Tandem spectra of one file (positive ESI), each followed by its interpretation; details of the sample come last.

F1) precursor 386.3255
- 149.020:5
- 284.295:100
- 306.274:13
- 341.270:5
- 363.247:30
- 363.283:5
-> Tentative composition C22H44NO4+. Confidence 0.59. Elutes at 3.5 min.
Annotated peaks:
- 284.295: C18H38NO+ (C4H6O3 lost)
- 341.270: C20H37O4+ (C2H7N lost)

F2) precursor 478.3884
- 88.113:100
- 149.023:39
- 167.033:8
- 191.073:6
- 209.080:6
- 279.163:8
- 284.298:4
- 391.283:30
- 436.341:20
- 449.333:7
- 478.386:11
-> Tentative composition C29H52NO4+. Confidence 0.83. Elutes at 3.5 min.
Annotated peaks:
- 88.113: C5H14N+
- 149.023: C8H5O3+
- 167.033: C8H7O4+
- 209.080: C11H13O4+
- 391.283: C24H39O4+ (C5H13N lost)
- 436.341: C26H46NO4+ (C3H6 lost)
- 478.386: C29H52NO4+ (precursor)

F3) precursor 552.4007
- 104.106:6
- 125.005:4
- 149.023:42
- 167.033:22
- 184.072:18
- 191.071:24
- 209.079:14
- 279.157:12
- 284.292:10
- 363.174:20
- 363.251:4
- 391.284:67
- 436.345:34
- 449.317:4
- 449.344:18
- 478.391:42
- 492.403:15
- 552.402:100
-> Tentatively the lipid LPC 20:0 or its isomer PC O-20:0 (C28H58NO7P, [M+H]+). A better scan would help confirm this. Confidence 0.60. Elutes at 3.5 min.
Annotated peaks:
- 104.106: C5H14NO+
- 149.023: C8H5O3+
- 167.033: C8H7O4+
- 184.072: C5H15NO4P+
- 191.071: C11H11O3+
- 279.157: C16H23O4+
- 284.292: C18H38NO+
- 449.317: C27H46O3P+ (CH13NO4 lost)
- 552.402: C28H59NO7P+ (precursor)

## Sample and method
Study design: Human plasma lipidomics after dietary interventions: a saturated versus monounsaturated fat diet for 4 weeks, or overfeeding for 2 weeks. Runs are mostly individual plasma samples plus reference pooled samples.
Sample metadata: run type: pooled QC
Title: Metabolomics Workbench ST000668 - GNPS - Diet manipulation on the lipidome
Tags: Metabolomics Workbench, ST000668, MS analysis
Accession: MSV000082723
